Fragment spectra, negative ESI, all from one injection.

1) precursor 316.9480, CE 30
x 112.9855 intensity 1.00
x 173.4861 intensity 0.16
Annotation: Reads as inorganic or metal-containing ion. A better scan would help confirm this. Retention 177 s.

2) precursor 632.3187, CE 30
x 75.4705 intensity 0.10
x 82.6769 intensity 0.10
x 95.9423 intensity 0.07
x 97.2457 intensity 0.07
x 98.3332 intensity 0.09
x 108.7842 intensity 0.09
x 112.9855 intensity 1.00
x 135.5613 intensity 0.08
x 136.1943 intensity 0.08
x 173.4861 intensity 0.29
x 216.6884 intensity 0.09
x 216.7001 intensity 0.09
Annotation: Best ion formula, uncertain: C28H52NNaO11P-. Another ion of the same compound would help confirm this. Retention 190 s.
Fragment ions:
- 112.9855: C2H2NaO4-

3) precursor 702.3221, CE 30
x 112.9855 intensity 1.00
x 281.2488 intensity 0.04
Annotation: No confident match or formula. Retention 194 s.

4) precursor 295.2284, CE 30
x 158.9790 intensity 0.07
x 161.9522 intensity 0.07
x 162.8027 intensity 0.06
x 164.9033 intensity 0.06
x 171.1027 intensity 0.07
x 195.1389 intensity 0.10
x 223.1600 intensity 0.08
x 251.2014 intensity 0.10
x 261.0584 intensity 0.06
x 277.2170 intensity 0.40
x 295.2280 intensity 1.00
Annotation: Composition C18H31O3-; not identified further. Class: Fatty Acyls. A better scan would help confirm this. Retention 200 s.
Fragment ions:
- 171.1027: C9H15O3- (loss of C9H16)
- 195.1389: C12H19O2- (loss of C6H12O)
- 251.2014: C16H27O2- (loss of C2H4O)
- 277.2170: C18H29O2- (loss of H2O)
- 295.2280: C18H31O3- (precursor)

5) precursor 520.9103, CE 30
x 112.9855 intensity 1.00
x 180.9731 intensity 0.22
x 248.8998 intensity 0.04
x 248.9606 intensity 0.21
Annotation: Reads as inorganic or metal-containing ion. Retention 267 s.

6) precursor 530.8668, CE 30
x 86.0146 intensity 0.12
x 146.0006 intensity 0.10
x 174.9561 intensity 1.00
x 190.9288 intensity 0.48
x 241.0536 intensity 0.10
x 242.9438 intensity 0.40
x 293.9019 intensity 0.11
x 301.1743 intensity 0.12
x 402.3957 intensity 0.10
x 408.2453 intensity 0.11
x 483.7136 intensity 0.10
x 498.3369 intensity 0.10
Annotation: Reads as inorganic or metal-containing ion. Retention 272 s.

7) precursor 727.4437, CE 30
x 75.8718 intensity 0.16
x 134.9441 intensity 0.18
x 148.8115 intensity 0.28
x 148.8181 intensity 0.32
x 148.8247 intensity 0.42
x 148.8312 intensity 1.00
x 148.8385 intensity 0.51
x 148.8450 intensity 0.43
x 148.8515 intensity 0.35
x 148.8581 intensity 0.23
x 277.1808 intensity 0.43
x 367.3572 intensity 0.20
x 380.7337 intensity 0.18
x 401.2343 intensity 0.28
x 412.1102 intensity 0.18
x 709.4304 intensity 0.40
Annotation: Composition C42H63O10-; not identified further. A better scan would help confirm this. Much of the strong signal is not assigned to this ion. Retention 279 s.

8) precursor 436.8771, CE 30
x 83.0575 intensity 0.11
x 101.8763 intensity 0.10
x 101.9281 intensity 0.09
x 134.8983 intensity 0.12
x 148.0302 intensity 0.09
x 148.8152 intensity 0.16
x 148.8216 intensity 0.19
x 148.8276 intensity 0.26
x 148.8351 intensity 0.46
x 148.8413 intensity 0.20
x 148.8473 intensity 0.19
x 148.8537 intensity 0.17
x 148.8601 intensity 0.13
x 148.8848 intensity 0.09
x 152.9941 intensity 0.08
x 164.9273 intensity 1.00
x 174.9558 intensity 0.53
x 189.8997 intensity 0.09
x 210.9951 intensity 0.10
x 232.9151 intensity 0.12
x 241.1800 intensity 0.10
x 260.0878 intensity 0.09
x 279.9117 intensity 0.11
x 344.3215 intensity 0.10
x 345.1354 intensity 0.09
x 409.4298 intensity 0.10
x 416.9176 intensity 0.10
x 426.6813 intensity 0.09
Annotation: Reads as inorganic or metal-containing ion. Retention 282 s.

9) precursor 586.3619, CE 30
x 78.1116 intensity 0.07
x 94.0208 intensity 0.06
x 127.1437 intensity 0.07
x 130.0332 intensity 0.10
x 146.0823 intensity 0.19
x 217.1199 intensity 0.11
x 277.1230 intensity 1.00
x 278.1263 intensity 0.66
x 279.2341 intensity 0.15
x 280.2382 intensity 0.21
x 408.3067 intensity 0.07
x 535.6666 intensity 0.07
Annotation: Unknown. Retention 322 s.

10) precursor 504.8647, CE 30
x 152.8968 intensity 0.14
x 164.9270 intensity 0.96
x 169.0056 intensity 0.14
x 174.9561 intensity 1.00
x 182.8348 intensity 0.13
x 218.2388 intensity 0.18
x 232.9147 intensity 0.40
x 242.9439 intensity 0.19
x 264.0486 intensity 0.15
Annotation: Reads as inorganic or metal-containing ion. Retention 328 s.

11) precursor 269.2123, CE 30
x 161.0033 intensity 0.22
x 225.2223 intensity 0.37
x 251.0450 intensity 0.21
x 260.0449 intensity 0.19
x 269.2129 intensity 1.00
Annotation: Composition C16H29O3-; not identified further. Retention 330 s.

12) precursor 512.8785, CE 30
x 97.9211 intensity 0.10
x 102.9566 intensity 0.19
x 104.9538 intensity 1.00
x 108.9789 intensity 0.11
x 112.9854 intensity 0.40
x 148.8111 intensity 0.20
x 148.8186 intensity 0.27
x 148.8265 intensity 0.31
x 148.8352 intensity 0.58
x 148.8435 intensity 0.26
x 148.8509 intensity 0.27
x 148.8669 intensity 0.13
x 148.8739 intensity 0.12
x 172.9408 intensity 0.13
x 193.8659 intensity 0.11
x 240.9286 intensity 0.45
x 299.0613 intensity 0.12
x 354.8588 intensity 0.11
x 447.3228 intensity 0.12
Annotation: Reads as inorganic or metal-containing ion. Retention 330 s.

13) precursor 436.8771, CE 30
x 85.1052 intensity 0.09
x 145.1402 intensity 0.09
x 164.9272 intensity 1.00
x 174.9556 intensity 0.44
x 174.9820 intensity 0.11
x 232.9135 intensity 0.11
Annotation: Reads as inorganic or metal-containing ion. Retention 331 s.

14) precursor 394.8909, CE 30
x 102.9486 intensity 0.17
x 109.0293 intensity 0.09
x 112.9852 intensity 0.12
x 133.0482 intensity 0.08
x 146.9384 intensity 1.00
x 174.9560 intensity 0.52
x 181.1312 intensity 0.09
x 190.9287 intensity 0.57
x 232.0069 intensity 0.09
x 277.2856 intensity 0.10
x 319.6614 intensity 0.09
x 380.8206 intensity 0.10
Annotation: Reads as inorganic or metal-containing ion. Retention 333 s.

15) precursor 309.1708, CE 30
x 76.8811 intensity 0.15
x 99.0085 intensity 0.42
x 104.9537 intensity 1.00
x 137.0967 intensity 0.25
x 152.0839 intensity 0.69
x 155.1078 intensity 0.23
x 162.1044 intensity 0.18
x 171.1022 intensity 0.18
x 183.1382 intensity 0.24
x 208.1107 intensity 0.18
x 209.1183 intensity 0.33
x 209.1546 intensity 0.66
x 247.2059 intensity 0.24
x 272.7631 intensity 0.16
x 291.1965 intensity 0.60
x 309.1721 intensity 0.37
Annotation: Best ion formula, uncertain: C17H25O5-. The call may need more than this one scan. The spectrum may be mixed. Retention 337 s.
Fragment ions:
- 99.0085: C4H3O3-
- 137.0967: C9H13O- (loss of C8H12O4)
- 152.0839: C9H12O2-•
- 155.1078: C9H15O2- (loss of C8H10O3)
- 162.1044: C11H14O-•
- 171.1022: C9H15O3- (loss of C8H10O2)
- 183.1382: C11H19O2- (loss of C6H6O3)
- 208.1107: C12H16O3-•
- 209.1183: C12H17O3- (loss of C5H8O2)
- 209.1546: C13H21O2- (loss of C4H4O3)
- 309.1721: C17H25O5- (precursor)

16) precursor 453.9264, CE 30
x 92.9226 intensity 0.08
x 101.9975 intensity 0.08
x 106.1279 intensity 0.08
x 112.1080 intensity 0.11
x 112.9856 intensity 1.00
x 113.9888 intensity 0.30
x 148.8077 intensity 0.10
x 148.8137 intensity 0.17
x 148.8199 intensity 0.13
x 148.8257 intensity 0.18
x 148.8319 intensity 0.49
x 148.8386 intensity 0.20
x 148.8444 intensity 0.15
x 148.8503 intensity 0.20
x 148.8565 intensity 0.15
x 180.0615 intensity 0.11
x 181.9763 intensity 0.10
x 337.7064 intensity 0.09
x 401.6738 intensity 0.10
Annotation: Reads as inorganic or metal-containing ion. Retention 339 s.

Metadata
Organism or sample type: Helicoverpa armigera
MS platform: Thermo Fusion Tribrid Orbitrap
Treatment: artificial diet (control)
Material: whole larvae
Time: mid response (12-24 h)
Medium: artificial diet
Method: negative mode
Sample metadata: sample source: Mid
Study: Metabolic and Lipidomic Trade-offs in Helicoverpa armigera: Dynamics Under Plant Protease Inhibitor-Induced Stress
